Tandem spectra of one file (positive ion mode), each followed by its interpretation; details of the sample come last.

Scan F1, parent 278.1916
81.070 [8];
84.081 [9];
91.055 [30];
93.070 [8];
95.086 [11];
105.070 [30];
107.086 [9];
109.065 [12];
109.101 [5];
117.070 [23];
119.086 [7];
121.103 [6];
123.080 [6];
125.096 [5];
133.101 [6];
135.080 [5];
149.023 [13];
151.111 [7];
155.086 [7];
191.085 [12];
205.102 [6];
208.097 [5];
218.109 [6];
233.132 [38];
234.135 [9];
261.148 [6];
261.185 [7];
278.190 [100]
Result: Composition C20H24N+; not identified further. A better scan would help confirm this. Confidence 0.95. RT = 4.0 min.
Annotated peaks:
- 81.070 = C6H9+
- 84.081 = C5H10N+
- 91.055 = C7H7+
- 93.070 = C7H9+
- 95.086 = C7H11+
- 105.070 = C8H9+
- 107.086 = C8H11+
- 109.101 = C8H13+
- 117.070 = C9H9+
- 119.086 = C9H11+
- 133.101 = C10H13+
- 155.086 = C12H11+
- 191.085 = C15H11+ (C5H13N lost)
- 205.102 = C16H13+ (C4H11N lost)
- 218.109 = C17H14+•
- 233.132 = C18H17+ (C2H7N lost)
- 278.190 = C20H24N+ precursor

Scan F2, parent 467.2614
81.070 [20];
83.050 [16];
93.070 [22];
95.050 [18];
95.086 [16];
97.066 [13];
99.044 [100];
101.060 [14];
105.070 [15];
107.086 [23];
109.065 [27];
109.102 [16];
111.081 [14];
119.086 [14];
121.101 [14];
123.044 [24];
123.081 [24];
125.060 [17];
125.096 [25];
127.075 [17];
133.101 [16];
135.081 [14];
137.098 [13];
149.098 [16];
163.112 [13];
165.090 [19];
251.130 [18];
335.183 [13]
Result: Small ions: 135.081 C9H11O+, 133.101 C10H13+, 127.075 C7H11O2+, 125.096 C8H13O+, 125.060 C7H9O2+, 121.101 C9H13+, 119.086 C9H11+, 111.081 C7H11O+, 109.102 C8H13+, 109.065 C7H9O+, 107.086 C8H11+, 105.070 C8H9+, 101.060 C5H9O2+, 99.044 C5H7O2+, 95.086 C7H11+, 95.050 C6H7O+, 93.070 C7H9+, 83.050 C5H7O+, 81.070 C6H9+. RT = 4.0 min

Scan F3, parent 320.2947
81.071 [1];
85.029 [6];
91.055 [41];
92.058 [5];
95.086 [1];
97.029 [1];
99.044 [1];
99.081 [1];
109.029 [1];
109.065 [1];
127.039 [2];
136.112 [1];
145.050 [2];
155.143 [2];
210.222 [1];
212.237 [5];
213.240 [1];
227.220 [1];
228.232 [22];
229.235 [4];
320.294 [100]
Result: C21H38NO+; most likely C21H38NO as [M]+. No structure assigned. Likely class: Benzene and substituted derivatives. Confidence 0.82. RT = 4.0 min.
Ranked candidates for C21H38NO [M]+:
- benzyl-(2-hydroxydodecyl)-dimethylazanium, CCCCCCCCCCC(O)C[N+](C)(C)Cc1ccccc1 (0.09)
- benzyl-(12-hydroxydodecyl)-dimethylazanium, C[N+](C)(CCCCCCCCCCCCO)Cc1ccccc1 (0.05)
- other (0.86)
Annotated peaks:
- 91.055 = C7H7+
- 155.143 = C10H19O+
- 212.237 = C14H30N+
- 228.232 = C14H30NO+ (C7H8 lost)
- 320.294 = C21H38NO+ precursor

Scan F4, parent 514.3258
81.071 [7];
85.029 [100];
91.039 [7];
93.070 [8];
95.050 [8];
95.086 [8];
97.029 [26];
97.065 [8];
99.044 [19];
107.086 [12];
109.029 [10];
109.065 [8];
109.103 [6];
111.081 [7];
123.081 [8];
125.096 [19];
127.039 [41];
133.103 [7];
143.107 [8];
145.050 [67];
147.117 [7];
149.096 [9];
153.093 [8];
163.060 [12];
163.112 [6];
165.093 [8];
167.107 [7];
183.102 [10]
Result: Small ions: 149.096 C10H13O+, 147.117 C11H15+, 143.107 C8H15O2+, 127.039 C6H7O3+, 125.096 C8H13O+, 111.081 C7H11O+, 109.065 C7H9O+, 109.029 C6H5O2+, 107.086 C8H11+, 99.044 C5H7O2+, 97.065 C6H9O+, 97.029 C5H5O2+, 95.086 C7H11+, 95.050 C6H7O+, 93.070 C7H9+, 91.039 C3H7O3+, 85.029 C4H5O2+. RT = 4.1 min

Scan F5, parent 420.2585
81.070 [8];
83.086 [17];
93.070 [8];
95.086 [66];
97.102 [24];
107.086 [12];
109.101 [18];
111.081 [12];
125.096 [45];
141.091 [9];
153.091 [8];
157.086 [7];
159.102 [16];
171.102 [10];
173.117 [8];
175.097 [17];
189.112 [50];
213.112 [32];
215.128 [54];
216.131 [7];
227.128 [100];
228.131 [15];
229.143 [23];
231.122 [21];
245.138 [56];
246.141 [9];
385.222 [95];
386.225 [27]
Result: Best ion formula, uncertain: C20H38NO8+. RT = 4.1 min.
Annotated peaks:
- 81.070 = C6H9+
- 83.086 = C6H11+
- 93.070 = C7H9+
- 95.086 = C7H11+
- 97.102 = C7H13+
- 107.086 = C8H11+
- 109.101 = C8H13+
- 111.081 = C7H11O+
- 125.096 = C8H13O+
- 141.091 = C8H13O2+
- 153.091 = C9H13O2+
- 157.086 = C8H13O3+
- 159.102 = C8H15O3+
- 171.102 = C9H15O3+
- 173.117 = C9H17O3+
- 175.097 = C8H15O4+
- 189.112 = C9H17O4+
- 213.112 = C11H17O4+
- 215.128 = C11H19O4+
- 227.128 = C12H19O4+
- 229.143 = C12H21O4+
- 231.122 = C11H19O5+
- 245.138 = C12H21O5+
- 385.222 = C20H33O7+ (H2O + NH3 lost)

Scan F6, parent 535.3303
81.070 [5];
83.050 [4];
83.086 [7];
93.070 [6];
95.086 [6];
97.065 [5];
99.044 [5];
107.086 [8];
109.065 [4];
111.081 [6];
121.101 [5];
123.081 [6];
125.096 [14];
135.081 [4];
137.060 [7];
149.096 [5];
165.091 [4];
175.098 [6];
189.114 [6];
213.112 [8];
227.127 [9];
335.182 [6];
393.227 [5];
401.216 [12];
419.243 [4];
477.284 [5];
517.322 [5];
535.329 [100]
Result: Precursor loses H2O to 517.322. Small ions: 149.096 C10H13O+, 135.081 C9H11O+, 125.096 C8H13O+, 121.101 C9H13+, 111.081 C7H11O+, 109.065 C7H9O+, 107.086 C8H11+, 99.044 C5H7O2+, 97.065 C6H9O+, 95.086 C7H11+, 93.070 C7H9+, 83.086 C6H11+, 83.050 C5H7O+, 81.070 C6H9+. RT = 4.1 min

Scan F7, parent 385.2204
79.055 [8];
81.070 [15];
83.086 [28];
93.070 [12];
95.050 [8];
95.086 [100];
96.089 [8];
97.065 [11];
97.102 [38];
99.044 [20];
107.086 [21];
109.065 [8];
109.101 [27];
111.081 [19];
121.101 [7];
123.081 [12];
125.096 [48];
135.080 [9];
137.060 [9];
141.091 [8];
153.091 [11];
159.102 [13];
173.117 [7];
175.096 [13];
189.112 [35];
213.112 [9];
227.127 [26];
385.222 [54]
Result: Best ion formula, uncertain: C20H33O7+. This ion alone may not settle the call. Confidence 0.85. RT = 4.1 min.
Annotated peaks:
- 79.055 = C6H7+
- 81.070 = C6H9+
- 83.086 = C6H11+
- 93.070 = C7H9+
- 95.050 = C6H7O+
- 95.086 = C7H11+
- 97.065 = C6H9O+
- 97.102 = C7H13+
- 99.044 = C5H7O2+
- 107.086 = C8H11+
- 109.065 = C7H9O+
- 109.101 = C8H13+
- 111.081 = C7H11O+
- 121.101 = C9H13+
- 125.096 = C8H13O+
- 135.080 = C9H11O+
- 137.060 = C8H9O2+
- 141.091 = C8H13O2+
- 153.091 = C9H13O2+
- 159.102 = C8H15O3+
- 173.117 = C9H17O3+
- 175.096 = C8H15O4+
- 189.112 = C9H17O4+
- 213.112 = C11H17O4+
- 227.127 = C12H19O4+
- 385.222 = C20H33O7+ precursor

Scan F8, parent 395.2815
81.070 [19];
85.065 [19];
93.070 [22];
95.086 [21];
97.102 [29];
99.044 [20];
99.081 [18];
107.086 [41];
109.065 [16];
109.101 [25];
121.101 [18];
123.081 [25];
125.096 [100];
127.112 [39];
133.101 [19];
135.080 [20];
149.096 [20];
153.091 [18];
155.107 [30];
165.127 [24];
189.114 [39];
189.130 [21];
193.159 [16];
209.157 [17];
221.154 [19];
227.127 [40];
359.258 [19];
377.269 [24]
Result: Small ions: 135.080 C9H11O+, 133.101 C10H13+, 127.112 C8H15O+, 125.096 C8H13O+, 121.101 C9H13+, 109.101 C8H13+, 109.065 C7H9O+, 107.086 C8H11+, 99.081 C6H11O+, 99.044 C5H7O2+, 97.102 C7H13+, 95.086 C7H11+, 93.070 C7H9+, 85.065 C5H9O+, 81.070 C6H9+. RT = 4.1 min

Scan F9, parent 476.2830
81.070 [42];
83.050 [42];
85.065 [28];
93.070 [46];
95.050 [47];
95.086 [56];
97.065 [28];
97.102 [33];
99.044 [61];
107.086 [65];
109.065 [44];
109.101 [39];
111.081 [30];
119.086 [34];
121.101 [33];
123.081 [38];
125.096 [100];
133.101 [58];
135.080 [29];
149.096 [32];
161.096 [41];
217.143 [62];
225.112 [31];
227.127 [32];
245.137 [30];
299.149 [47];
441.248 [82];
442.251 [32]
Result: C23H42NO9+; most likely C23H38O9 as [M+NH4]+. No structure assigned. Confidence 0.81. RT = 4.1 min.
Annotated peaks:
- 81.070 = C6H9+
- 83.050 = C5H7O+
- 85.065 = C5H9O+
- 93.070 = C7H9+
- 95.050 = C6H7O+
- 95.086 = C7H11+
- 97.065 = C6H9O+
- 97.102 = C7H13+
- 99.044 = C5H7O2+
- 107.086 = C8H11+
- 109.065 = C7H9O+
- 109.101 = C8H13+
- 111.081 = C7H11O+
- 119.086 = C9H11+
- 121.101 = C9H13+
- 125.096 = C8H13O+
- 133.101 = C10H13+
- 135.080 = C9H11O+
- 149.096 = C10H13O+
- 161.096 = C11H13O+
- 217.143 = C11H21O4+
- 225.112 = C12H17O4+
- 299.149 = C15H23O6+
- 441.248 = C23H37O8+ (H2O + NH3 lost)

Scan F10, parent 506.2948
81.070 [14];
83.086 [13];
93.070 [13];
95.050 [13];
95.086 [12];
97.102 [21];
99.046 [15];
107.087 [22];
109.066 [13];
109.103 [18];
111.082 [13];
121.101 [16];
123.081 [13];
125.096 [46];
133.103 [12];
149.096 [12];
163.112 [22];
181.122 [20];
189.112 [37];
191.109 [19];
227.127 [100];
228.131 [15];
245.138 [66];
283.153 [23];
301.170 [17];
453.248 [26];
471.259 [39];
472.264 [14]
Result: Best ion formula, uncertain: C24H44NO10+. Confidence 0.88. RT = 4.1 min.
Annotated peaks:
- 81.070 = C6H9+
- 83.086 = C6H11+
- 93.070 = C7H9+
- 95.050 = C6H7O+
- 95.086 = C7H11+
- 97.102 = C7H13+
- 121.101 = C9H13+
- 125.096 = C8H13O+
- 149.096 = C10H13O+
- 163.112 = C11H15O+
- 181.122 = C11H17O2+
- 189.112 = C9H17O4+
- 227.127 = C12H19O4+
- 245.138 = C12H21O5+
- 283.153 = C15H23O5+
- 453.248 = C24H37O8+ (2 H2O + NH3 lost)
- 471.259 = C24H39O9+ (H2O + NH3 lost)

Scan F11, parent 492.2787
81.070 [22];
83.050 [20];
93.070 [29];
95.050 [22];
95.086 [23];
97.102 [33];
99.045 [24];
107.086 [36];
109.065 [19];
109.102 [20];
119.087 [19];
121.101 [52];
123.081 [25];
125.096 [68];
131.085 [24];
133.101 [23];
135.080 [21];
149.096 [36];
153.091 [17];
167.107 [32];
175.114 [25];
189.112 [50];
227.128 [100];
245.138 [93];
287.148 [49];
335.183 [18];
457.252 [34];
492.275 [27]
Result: Small ions: 149.096 C10H13O+, 135.080 C9H11O+, 133.101 C10H13+, 131.085 C10H11+, 125.096 C8H13O+, 121.101 C9H13+, 109.102 C8H13+, 109.065 C7H9O+, 107.086 C8H11+, 99.045 C5H7O2+, 97.102 C7H13+, 95.086 C7H11+, 95.050 C6H7O+, 93.070 C7H9+, 83.050 C5H7O+, 81.070 C6H9+. Candidate ion formulas, none certain: C23H42NO10+, score 0.23. RT = 4.1 min

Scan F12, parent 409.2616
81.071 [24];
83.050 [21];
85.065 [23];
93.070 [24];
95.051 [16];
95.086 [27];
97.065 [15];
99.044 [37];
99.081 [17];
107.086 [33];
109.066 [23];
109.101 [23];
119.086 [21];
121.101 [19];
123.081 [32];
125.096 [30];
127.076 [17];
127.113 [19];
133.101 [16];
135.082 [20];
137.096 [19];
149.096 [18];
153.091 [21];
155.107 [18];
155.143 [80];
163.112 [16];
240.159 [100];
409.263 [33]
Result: Small ions: 155.107 C9H15O2+, 137.096 C9H13O+, 133.101 C10H13+, 127.076 C7H11O2+, 125.096 C8H13O+, 121.101 C9H13+, 119.086 C9H11+, 109.101 C8H13+, 107.086 C8H11+, 99.081 C6H11O+, 99.044 C5H7O2+, 97.065 C6H9O+, 95.086 C7H11+, 93.070 C7H9+, 85.065 C5H9O+, 83.050 C5H7O+, 81.071 C6H9+. RT = 4.1 min

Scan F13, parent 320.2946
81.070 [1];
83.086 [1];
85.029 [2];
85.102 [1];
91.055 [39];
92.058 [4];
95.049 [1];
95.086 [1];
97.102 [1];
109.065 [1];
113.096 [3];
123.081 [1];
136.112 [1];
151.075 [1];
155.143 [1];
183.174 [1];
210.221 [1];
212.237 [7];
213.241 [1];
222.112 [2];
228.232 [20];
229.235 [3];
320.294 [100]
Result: C21H38NO+; most likely C21H38NO as [M]+. No structure assigned. Confidence 0.89. RT = 4.2 min.
Ranked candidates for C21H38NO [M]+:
- benzyl-(12-hydroxydodecyl)-dimethylazanium, C[N+](C)(CCCCCCCCCCCCO)Cc1ccccc1 (0.48)
- benzyl-(2-hydroxydodecyl)-dimethylazanium, CCCCCCCCCCC(O)C[N+](C)(C)Cc1ccccc1 (0.12)
- benzyl-(11-hydroxydodecyl)-dimethylazanium, CC(O)CCCCCCCCCC[N+](C)(C)Cc1ccccc1 (0.10)
- other (0.30)
Annotated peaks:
- 91.055 = C7H7+
- 113.096 = C7H13O+
- 212.237 = C14H30N+
- 228.232 = C14H30NO+ (C7H8 lost)
- 320.294 = C21H38NO+ precursor

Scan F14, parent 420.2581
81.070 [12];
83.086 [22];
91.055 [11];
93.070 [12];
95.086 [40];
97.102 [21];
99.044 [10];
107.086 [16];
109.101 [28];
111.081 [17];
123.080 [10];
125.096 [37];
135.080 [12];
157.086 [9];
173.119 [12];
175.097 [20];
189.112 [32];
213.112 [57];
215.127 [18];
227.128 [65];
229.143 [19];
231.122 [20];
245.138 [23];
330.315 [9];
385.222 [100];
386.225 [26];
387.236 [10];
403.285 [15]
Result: Best ion formula, uncertain: C20H38NO8+. RT = 4.2 min.
Annotated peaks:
- 81.070 = C6H9+
- 83.086 = C6H11+
- 91.055 = C7H7+
- 93.070 = C7H9+
- 95.086 = C7H11+
- 97.102 = C7H13+
- 99.044 = C5H7O2+
- 107.086 = C8H11+
- 109.101 = C8H13+
- 111.081 = C7H11O+
- 125.096 = C8H13O+
- 135.080 = C9H11O+
- 157.086 = C8H13O3+
- 175.097 = C8H15O4+
- 189.112 = C9H17O4+
- 213.112 = C11H17O4+
- 215.127 = C11H19O4+
- 227.128 = C12H19O4+
- 229.143 = C12H21O4+
- 231.122 = C11H19O5+
- 245.138 = C12H21O5+
- 385.222 = C20H33O7+ (H2O + NH3 lost)

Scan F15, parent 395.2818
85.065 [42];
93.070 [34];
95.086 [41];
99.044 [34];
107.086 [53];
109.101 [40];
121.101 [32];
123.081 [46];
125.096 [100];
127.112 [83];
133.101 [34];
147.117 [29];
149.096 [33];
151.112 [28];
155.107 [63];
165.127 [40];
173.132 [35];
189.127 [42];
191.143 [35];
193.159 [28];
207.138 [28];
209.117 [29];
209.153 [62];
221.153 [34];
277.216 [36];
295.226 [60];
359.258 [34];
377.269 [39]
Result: Small ions: 173.132 C13H17+, 147.117 C11H15+, 133.101 C10H13+, 127.112 C8H15O+, 125.096 C8H13O+, 121.101 C9H13+, 109.101 C8H13+, 107.086 C8H11+, 99.044 C5H7O2+, 95.086 C7H11+, 93.070 C7H9+, 85.065 C5H9O+. Candidate ion formulas, none certain: C20H43O5S+, score 0.13; C22H40N2O2P+, score 0.11. RT = 4.2 min

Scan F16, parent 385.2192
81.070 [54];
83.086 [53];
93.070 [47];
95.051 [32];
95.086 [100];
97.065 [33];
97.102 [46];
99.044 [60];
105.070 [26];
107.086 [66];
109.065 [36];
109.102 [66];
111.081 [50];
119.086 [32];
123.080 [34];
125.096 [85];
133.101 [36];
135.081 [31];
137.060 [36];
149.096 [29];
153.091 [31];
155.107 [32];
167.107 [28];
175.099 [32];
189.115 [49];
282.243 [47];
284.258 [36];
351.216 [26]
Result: Small ions: 149.096 C10H13O+, 135.081 C9H11O+, 133.101 C10H13+, 125.096 C8H13O+, 119.086 C9H11+, 111.081 C7H11O+, 109.102 C8H13+, 109.065 C7H9O+, 107.086 C8H11+, 105.070 C8H9+, 99.044 C5H7O2+, 97.102 C7H13+, 97.065 C6H9O+, 95.086 C7H11+, 93.070 C7H9+, 83.086 C6H11+, 81.070 C6H9+. RT = 4.2 min

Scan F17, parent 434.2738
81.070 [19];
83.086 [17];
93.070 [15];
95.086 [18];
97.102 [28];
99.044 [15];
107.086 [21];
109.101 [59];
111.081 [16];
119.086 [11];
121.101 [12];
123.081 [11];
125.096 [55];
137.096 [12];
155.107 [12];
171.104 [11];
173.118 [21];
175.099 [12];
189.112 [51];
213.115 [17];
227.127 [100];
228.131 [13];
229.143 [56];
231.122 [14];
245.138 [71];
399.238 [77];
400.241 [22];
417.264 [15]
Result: C21H40NO8+; most likely C21H36O8 as [M+NH4]+. No structure assigned. Confidence 0.98. RT = 4.2 min.
Annotated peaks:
- 81.070 = C6H9+
- 83.086 = C6H11+
- 93.070 = C7H9+
- 95.086 = C7H11+
- 97.102 = C7H13+
- 99.044 = C5H7O2+
- 107.086 = C8H11+
- 109.101 = C8H13+
- 111.081 = C7H11O+
- 119.086 = C9H11+
- 121.101 = C9H13+
- 125.096 = C8H13O+
- 137.096 = C9H13O+
- 155.107 = C9H15O2+
- 171.104 = C12H13N+•
- 173.118 = C9H17O3+
- 175.099 = C11H13NO+•
- 189.112 = C9H17O4+
- 213.115 = C14H15NO+•
- 227.127 = C12H19O4+
- 229.143 = C12H21O4+
- 245.138 = C12H21O5+
- 399.238 = C21H35O7+ (H2O + NH3 lost)

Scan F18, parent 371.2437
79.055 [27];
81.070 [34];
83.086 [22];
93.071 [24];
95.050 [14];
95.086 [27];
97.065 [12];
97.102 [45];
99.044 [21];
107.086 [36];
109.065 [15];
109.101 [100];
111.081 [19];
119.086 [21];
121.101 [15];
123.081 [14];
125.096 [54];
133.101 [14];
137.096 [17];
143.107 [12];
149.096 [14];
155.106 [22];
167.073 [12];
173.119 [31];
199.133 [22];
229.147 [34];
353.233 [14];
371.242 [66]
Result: Precursor loses H2O to 353.233. Candidate ion formulas, none certain: C20H35O6+, score 0.68; C21H31N4O2+, score 0.32. Top candidate: [M+H]+ of C20H34O6. If C20H35O6+: fragment formulas: 353.233 C20H33O5+, 199.133 C11H19O3+, 155.106 C9H15O2+, 149.096 C10H13O+, 143.107 C8H15O2+, 137.096 C9H13O+, 133.101 C10H13+, 125.096 C8H13O+, 121.101 C9H13+, 119.086 C9H11+, 111.081 C7H11O+, 109.101 C8H13+, 109.065 C7H9O+, 107.086 C8H11+, 99.044 C5H7O2+, 97.102 C7H13+, 97.065 C6H9O+, 95.086 C7H11+, 95.050 C6H7O+, 83.086 C6H11+, 81.070 C6H9+, 79.055 C6H7+. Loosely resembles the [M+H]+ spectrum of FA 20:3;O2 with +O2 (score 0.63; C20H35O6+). RT = 4.2 min

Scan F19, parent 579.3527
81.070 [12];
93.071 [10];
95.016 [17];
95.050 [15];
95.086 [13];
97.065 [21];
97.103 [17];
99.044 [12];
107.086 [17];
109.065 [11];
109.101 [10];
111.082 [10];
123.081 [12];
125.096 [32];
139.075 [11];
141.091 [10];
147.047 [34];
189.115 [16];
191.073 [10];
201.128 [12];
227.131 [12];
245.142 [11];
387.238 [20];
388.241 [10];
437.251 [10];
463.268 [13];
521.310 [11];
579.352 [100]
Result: Best ion formula, uncertain: C30H52NaO9+. This ion alone may not settle the call. Confidence 0.54. RT = 4.2 min.
Annotated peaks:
- 81.070 = C6H9+
- 95.050 = C6H7O+
- 95.086 = C7H11+
- 97.065 = C6H9O+
- 99.044 = C5H7O2+
- 107.086 = C8H11+
- 109.065 = C7H9O+
- 109.101 = C8H13+
- 125.096 = C8H13O+
- 139.075 = C8H11O2+
- 141.091 = C8H13O2+
- 201.128 = C14H17O+
- 437.251 = C22H38NaO7+
- 463.268 = C24H40NaO7+
- 579.352 = C30H52NaO9+ precursor

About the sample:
Source given for the study: environmental samples
MS platform: Q-Exactive
Preparation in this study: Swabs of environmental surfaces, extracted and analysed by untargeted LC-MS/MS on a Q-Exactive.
Material: environmental swab
Setting: human habitat
Data set: MS Human Habitat Group 2
MassIVE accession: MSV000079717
